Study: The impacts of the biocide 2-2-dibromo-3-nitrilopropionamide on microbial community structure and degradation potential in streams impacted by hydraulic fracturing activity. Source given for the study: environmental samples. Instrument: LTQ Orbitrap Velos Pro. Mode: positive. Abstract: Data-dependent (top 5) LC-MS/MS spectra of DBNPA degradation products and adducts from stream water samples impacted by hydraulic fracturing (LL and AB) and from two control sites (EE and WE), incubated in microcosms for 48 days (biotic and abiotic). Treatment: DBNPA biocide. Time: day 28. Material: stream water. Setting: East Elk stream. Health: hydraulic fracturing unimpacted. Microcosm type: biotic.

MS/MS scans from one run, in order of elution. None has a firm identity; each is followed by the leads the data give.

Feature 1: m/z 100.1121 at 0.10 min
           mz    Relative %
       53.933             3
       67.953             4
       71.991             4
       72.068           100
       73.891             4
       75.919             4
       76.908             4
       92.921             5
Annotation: Tentative composition C6H14N+. Some main peaks are unassigned, so the spectrum may be mixed.

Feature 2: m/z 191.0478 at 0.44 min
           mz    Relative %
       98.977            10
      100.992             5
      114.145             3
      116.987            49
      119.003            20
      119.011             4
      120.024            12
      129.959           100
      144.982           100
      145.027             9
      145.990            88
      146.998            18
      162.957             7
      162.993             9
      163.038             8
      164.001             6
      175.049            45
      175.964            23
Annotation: Likely metal adduct ion. Estimated probability 0.59.

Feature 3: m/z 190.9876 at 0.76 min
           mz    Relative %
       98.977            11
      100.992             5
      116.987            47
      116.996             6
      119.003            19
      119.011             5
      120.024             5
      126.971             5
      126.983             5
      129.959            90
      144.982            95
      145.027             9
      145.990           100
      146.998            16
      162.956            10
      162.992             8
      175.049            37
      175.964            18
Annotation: Likely iron adduct ion: FeC4H9NO4+. Estimated probability 0.97.
